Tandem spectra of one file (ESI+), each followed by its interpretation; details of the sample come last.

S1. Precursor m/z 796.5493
+++ above 30% of base peak | 462.3520 / 796.5482 [C42H79NNaO11+ precursor]
++ 5-30% | 211.1289 [C10H20NaO3+] / 292.2225 [C16H31NNaO2+] / 357.1858 [C16H30NaO7+] / 527.3152
+ below 5% | 381.2580 [C20H38NaO5+]
Call: [M+Na]+ of C42H79NO11; a weak lead is Rhizoleucinoside, CCCCCCCC(CC(=O)NC(CO)CC(C)C)OC(=O)CC(CCCCCCC)OC(=O)CC(CCCCCCC)OC1OC(C)C(O)C(O)C1O or something close to it. Likely class: Fatty Acyls. Confidence 0.68. Retention time: 400 s.
Candidates for C42H79NO11 [M+Na]+, with the chance of each: Rhizoleucinoside, CCCCCCCC(CC(=O)NC(CO)CC(C)C)OC(=O)CC(CCCCCCC)OC(=O)CC(CCCCCCC)OC1OC(C)C(O)C(O)C1O, p=0.68; not listed, p=0.32

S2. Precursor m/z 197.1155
+++ above 30% of base peak | 91.0537 [C7H7+]
++ 5-30% | 86.9727 / 115.9633 / 126.9547 / 133.9493 / 144.9652 / 151.9597 / 156.9652 / 174.9752 / 181.0998
+ below 5% | 106.0645 / 123.9650
Call: Tentative composition C11H17O3+. Confidence 0.56. Retention time: 193 s.
Candidates for C11H16O3 [M+H]+, with the chance of each: 4-phenylmethoxybutane-1,2-diol, OCC(O)CCOCc1ccccc1, p=0.08; 4-phenylmethoxybutane-1,3-diol, OCCC(O)COCc1ccccc1, p=0.07; not listed, p=0.85

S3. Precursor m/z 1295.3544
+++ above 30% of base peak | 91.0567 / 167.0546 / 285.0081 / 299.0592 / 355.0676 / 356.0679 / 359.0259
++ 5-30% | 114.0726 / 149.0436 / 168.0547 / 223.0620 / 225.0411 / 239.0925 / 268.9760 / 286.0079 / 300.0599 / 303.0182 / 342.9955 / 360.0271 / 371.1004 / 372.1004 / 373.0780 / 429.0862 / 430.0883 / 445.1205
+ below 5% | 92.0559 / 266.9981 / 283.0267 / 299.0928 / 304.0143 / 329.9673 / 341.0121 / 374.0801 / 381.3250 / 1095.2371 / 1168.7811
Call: Reads as siloxane background ion. Confidence 0.95. Retention time: 444 s.

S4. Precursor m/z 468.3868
+++ above 30% of base peak | 89.0592 / 133.0851
++ 5-30% | 85.1007 [C6H13+] / 177.1112 / 283.1735 [C12H27O7+] / 451.3603 [C24H51O7+]
+ below 5% | 87.0435 [C4H7O2+] / 90.9763 / 111.1166 / 117.0901 [C6H13O2+] / 195.1214 / 213.2216 / 226.9503 / 257.2463 / 411.6669
Call: Likely formula C24H50O7 ([M+NH4]+, ion C24H54NO7+). Confidence 0.82. Retention time: 370 s.
Candidates for C24H50O7 [M+NH4]+, with the chance of each: Hexaethylene glycol monododecyl ether, CCCCCCCCCCCCOCCOCCOCCOCCOCCOCCO, p=0.38; CCCCCCCCCCC(C)OCCOCCOCCOCCOCCOCCO (in silico), p=0.05; not listed, p=0.57

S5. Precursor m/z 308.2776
+++ above 30% of base peak | 89.0592 / 151.0956 [C6H15O4+] / 291.2512 [C16H35O4+]
++ 5-30% | 85.1008 [C6H13+] / 107.0695 [C4H11O3+] / 133.0851
Call: [M+NH4]+ of C16H34O4; a weak lead is 2-[2-(2-decoxyethoxy)ethoxy]ethanol, CCCCCCCCCCOCCOCCOCCO or something close to it. Likely class: Organooxygen compounds. Confidence 0.56. Retention time: 353 s.
Candidates for C16H34O4 [M+NH4]+, with the chance of each: 2-[2-(2-decoxyethoxy)ethoxy]ethanol, CCCCCCCCCCOCCOCCOCCO, p=0.56; 2-[2-[2-(8-methylnonoxy)ethoxy]ethoxy]ethanol, CC(C)CCCCCCCOCCOCCOCCO, p=0.11; not listed, p=0.33

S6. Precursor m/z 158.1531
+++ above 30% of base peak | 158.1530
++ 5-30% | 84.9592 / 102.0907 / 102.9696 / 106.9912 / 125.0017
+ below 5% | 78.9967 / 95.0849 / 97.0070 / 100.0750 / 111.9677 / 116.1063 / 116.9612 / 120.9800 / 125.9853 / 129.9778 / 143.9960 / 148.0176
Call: [M+H]+ of C9H19NO; best candidate, uncertain: 2,2,6,6-Tetramethyl-4-piperidinol, CC1(C)CC(O)CC(C)(C)N1. Retention time: 40 s.

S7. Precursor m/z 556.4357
+++ above 30% of base peak | 89.0592 [C4H9O2+] / 133.0851 [C6H13O3+]
++ 5-30% | 85.1008 [C6H13+] / 177.1113 [C8H17O4+] / 257.2471 [C16H33O2+] / 355.0691 / 357.0652 / 371.2242 [C16H35O9+] / 539.4129 [C28H59O9+]
+ below 5% | 90.9761 / 91.0571 / 99.1162 [C7H15+] / 117.0901 [C6H13O2+] / 158.9624 / 169.1935 / 177.0126 / 221.1369 [C10H21O5+] / 223.0627 / 253.9457 / 301.0561 / 301.2747
Call: [M+NH4]+ of C28H58O9; a weak lead is Octaethylene glycol monododecyl ether, CCCCCCCCCCCCOCCOCCOCCOCCOCCOCCOCCOCCO or something close to it. Likely class: Organooxygen compounds. Confidence 0.57. Retention time: 368 s.
Candidates for C28H58O9 [M+NH4]+, with the chance of each: Octaethylene glycol monododecyl ether, CCCCCCCCCCCCOCCOCCOCCOCCOCCOCCOCCOCCO, p=0.57; not listed, p=0.43

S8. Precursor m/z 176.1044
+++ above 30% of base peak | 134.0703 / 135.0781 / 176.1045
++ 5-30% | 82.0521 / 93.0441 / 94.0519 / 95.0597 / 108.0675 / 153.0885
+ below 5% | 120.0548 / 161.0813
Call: No confident formula. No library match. Retention time: 3 s.

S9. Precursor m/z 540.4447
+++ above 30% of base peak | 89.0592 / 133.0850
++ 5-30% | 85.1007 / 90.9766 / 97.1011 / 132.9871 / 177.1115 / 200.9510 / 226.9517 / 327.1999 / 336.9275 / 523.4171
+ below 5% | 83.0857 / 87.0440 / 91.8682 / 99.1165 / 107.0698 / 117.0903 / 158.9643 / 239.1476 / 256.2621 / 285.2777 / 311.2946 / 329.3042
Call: Mass differences fit NH3 to 523.4171. No confident formula. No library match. Retention time: 387 s.

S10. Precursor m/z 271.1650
+++ above 30% of base peak | 271.1651 [C14H19N6+ precursor]
++ 5-30% | 124.0862 [C6H10N3+] / 148.0860 [C8H10N3+] / 189.1124 [C10H13N4+] / 230.1389 [C12H16N5+]
+ below 5% | 107.0599 [C6H7N2+] / 123.0908 [C7H11N2+] / 172.0854 [C10H10N3+] / 254.1383 [C14H16N5+]
Call: Tentative composition C14H19N6+. Confidence 0.58. Retention time: 187 s.

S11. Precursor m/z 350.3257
+++ above 30% of base peak | 85.1007 [C6H13+] / 89.0592 / 151.0955 [C6H15O4+] / 333.2979 [C19H41O4+]
++ 5-30% | 99.1163 [C7H15+] / 107.0694 [C4H11O3+] / 133.0852 / 185.1521 [C11H21O2+]
+ below 5% | 113.1320 / 304.2596
Call: [M+NH4]+ of C19H40O4; a weak lead is 2-[2-(2-tridecoxyethoxy)ethoxy]ethanol, CCCCCCCCCCCCCOCCOCCOCCO or something close to it. Likely class: Organooxygen compounds. Confidence 0.57. Retention time: 369 s.
Candidates for C19H40O4 [M+NH4]+, with the chance of each: 2-[2-(2-tridecoxyethoxy)ethoxy]ethanol, CCCCCCCCCCCCCOCCOCCOCCO, p=0.57; not listed, p=0.43

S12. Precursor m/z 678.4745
+++ above 30% of base peak | 89.0592 [C4H9O2+] / 133.0852 [C6H13O3+] / 291.2301 [C19H31O2+]
++ 5-30% | 85.1009 [C6H13+] / 87.0435 [C4H7O2+] / 121.0641 [C8H9O+] / 131.0698 [C6H11O3+] / 147.0796 [C10H11O+] / 149.0952 [C10H13O+] / 165.0903 [C10H13O2+] / 175.0955 [C8H15O4+] / 177.1112 [C8H17O4+] / 191.1064 [C12H15O2+] / 247.2044 [C17H27O+] / 335.2567 [C21H35O3+] / 537.4869 [C34H65O4+] / 610.3402 / 661.4479 [C35H65O11+] / 678.4746 [C35H68NO11+ precursor]
+ below 5% | 117.0903 [C6H13O2+] / 119.0843 / 163.1102 / 167.1057 / 179.2121 / 221.1366 / 235.1317 [C14H19O3+]
Call: [M+NH4]+ of C35H64O11; a weak lead is CCCCCCCCCc1ccc(OCCOCCOCCOCCOCCOCCOCCOCCOCCOCCO)cc1 or something close to it. Likely class: Phenol ethers. Confidence 0.52. Retention time: 360 s.
Candidates for C35H64O11 [M+NH4]+, with the chance of each: CCCCCCCCCc1ccc(OCCOCCOCCOCCOCCOCCOCCOCCOCCOCCO)cc1, p=0.18; CCCCCCC(C)(C)c1ccc(OCCOCCOCCOCCOCCOCCOCCOCCOCCOCCO)cc1, p=0.14; CC(C)CC(C)CC(C)c1ccc(OCCOCCOCCOCCOCCOCCOCCOCCOCCOCCO)cc1, p=0.06; not listed, p=0.62

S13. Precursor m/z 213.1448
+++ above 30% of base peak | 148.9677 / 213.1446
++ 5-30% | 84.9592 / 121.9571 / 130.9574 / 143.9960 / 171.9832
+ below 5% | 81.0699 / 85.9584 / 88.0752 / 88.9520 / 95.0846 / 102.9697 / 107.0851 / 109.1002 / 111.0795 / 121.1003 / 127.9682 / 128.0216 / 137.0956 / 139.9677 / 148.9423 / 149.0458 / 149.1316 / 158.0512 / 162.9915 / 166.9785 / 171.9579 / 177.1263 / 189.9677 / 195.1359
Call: No confident formula. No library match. Retention time: 275 s.

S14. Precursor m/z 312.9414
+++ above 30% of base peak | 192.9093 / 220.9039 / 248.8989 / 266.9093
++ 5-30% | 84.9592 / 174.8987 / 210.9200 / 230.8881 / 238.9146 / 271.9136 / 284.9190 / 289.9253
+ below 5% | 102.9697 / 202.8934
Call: Reads as inorganic or metal-containing ion. Confidence 0.80. Retention time: 41 s.

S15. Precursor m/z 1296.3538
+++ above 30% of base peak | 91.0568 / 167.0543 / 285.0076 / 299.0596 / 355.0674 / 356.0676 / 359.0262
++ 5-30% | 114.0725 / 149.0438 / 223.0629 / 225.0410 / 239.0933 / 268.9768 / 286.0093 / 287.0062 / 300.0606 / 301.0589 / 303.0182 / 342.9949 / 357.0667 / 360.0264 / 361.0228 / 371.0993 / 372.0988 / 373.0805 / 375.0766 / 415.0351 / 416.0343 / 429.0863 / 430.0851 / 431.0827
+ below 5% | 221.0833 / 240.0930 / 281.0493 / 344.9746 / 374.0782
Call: Reads as siloxane background ion. Confidence 0.95. Retention time: 427 s.

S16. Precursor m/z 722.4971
+++ above 30% of base peak | 89.0592 [C4H9O2+] / 133.0852 [C6H13O3+] / 291.2298 [C19H31O2+]
++ 5-30% | 85.1009 [C6H13+] / 87.0437 [C4H7O2+] / 121.0639 [C8H9O+] / 131.0698 [C6H11O3+] / 147.0793 [C10H11O+] / 149.0957 [C10H13O+] / 165.0898 [C10H13O2+] / 177.1116 [C8H17O4+] / 191.1057 [C12H15O2+] / 247.2048 [C17H27O+] / 289.2497 [C20H33O+] / 722.4934 [C37H72NO12+ precursor]
+ below 5% | 91.0535 / 92.1048 / 130.0872 / 131.1577 / 131.9197 / 157.9074 / 175.0969 / 178.9542 / 209.1172 [C12H17O3+] / 221.2597 / 360.9672 / 705.4805
Call: [M+NH4]+ of C37H68O12; a weak lead is CCCCCCCCCc1ccc(OCCOCCOCCOCCOCCOCCOCCOCCOCCOCCOCCO)cc1 or something close to it. Likely class: Phenol ethers. Confidence 0.52. Retention time: 359 s.
Candidates for C37H68O12 [M+NH4]+, with the chance of each: CCCCCCCCCc1ccc(OCCOCCOCCOCCOCCOCCOCCOCCOCCOCCOCCO)cc1, p=0.37; CCCCCCC(C)(C)c1ccc(OCCOCCOCCOCCOCCOCCOCCOCCOCCOCCOCCO)cc1, p=0.11; CCC(C)CCC(CC)c1ccc(OCCOCCOCCOCCOCCOCCOCCOCCOCCOCCOCCO)cc1, p=0.06; not listed, p=0.46

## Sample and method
Mass spectrometer: Q Exactive
Run type: blank
Project: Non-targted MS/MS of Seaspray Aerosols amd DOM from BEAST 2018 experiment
